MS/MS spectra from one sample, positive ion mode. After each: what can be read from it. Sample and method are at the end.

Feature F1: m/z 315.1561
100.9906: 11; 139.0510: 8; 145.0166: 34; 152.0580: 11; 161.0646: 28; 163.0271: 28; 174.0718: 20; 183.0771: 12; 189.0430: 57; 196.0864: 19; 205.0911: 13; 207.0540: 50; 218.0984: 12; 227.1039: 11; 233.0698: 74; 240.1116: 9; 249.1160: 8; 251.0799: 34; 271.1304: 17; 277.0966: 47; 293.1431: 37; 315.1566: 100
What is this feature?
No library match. No formula scored well. It comes off at 3.5 min.

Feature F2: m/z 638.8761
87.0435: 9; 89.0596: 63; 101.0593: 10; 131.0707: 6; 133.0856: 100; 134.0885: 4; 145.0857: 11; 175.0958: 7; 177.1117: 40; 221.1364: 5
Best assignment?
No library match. No formula scored well. By mass alone: 145.0857 C7H13O3+, 133.0856 C6H13O3+, 131.0707 C6H11O3+, 101.0593 C5H9O2+, 89.0596 C4H9O2+, 87.0435 C4H7O2+. Often a marker: 133.0856 (polyethylene glycol unit), 89.0596 (polyethylene glycol unit); isomers are possible. It comes off at 4.1 min.

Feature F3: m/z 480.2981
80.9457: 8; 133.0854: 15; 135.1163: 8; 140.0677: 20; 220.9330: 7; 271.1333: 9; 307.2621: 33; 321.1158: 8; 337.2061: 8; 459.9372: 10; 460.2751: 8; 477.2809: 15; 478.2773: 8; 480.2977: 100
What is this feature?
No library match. No formula scored well. By mass alone: 135.1163 C10H15+, 133.0854 C6H13O3+. Often a marker: 133.0854 (polyethylene glycol unit); isomers are possible. It comes off at 6.8 min.

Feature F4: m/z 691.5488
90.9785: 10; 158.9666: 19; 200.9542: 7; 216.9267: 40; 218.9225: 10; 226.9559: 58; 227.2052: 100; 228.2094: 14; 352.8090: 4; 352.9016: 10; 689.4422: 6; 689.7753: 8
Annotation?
Reads as inorganic or metal-containing ion. Estimated probability 0.65. It comes off at 9.8 min.

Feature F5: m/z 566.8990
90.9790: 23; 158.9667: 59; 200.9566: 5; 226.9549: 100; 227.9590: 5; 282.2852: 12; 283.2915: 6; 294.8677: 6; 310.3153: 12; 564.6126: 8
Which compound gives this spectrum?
Reads as inorganic or metal-containing ion. Estimated probability 0.80. It comes off at 10.0 min.

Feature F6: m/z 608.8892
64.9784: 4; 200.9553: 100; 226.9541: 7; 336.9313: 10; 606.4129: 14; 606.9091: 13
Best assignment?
Reads as inorganic or metal-containing ion. Estimated probability 0.80. It comes off at 10.0 min.

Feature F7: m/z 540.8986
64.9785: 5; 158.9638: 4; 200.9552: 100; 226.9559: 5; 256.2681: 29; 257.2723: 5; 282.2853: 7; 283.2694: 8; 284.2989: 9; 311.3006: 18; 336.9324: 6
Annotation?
Reads as inorganic or metal-containing ion. Estimated probability 0.80. It comes off at 10.1 min.

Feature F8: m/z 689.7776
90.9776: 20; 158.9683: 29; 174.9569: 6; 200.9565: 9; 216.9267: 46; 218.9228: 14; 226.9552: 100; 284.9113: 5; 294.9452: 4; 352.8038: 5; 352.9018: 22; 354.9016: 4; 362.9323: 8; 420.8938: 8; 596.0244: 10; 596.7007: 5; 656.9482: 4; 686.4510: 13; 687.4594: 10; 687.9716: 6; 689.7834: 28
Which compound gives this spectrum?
Reads as inorganic or metal-containing ion. Estimated probability 0.65. It comes off at 10.2 min.

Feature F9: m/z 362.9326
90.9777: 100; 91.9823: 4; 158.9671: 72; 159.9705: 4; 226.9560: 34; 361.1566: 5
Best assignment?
Probably not a sample metabolite as such: salt cluster ion, C2H9O10SNa6+. Estimated probability 0.97. It comes off at 10.3 min.

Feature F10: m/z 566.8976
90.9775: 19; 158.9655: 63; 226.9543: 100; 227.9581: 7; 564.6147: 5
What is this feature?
Reads as inorganic or metal-containing ion. Estimated probability 0.80. It comes off at 10.6 min.

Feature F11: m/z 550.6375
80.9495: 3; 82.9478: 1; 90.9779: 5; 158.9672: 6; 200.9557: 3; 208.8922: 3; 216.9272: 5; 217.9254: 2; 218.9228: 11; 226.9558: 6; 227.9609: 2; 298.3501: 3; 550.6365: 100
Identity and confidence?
Reads as inorganic or metal-containing ion. Estimated probability 0.80. It comes off at 10.7 min.

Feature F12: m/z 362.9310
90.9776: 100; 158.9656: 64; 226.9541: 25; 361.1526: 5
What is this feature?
Reads as inorganic or metal-containing ion. Estimated probability 0.80. It comes off at 10.9 min.

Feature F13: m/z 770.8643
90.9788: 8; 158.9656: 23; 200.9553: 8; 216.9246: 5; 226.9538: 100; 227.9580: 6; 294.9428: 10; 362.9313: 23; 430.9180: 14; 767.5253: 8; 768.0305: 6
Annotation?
Probably not a sample metabolite as such: salt cluster ion, C11H7O18F6Na10+. Estimated probability 0.90. It comes off at 10.9 min.

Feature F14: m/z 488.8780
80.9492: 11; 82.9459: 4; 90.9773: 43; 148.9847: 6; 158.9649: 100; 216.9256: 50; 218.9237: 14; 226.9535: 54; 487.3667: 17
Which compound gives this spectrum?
Reads as inorganic or metal-containing ion. Estimated probability 0.80. It comes off at 11.1 min.

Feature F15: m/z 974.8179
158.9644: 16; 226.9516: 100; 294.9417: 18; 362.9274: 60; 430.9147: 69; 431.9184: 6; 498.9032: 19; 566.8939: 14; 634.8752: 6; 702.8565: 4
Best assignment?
Probably not a sample metabolite as such: salt cluster ion, C14H14O28Na15+. Estimated probability 0.65. It comes off at 11.8 min.

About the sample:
Source given for the study: Marine Sediment
MS platform: impact
Sample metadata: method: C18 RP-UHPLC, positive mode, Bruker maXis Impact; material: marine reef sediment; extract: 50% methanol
Dataset: SEED Sediment Samples Dec 2018
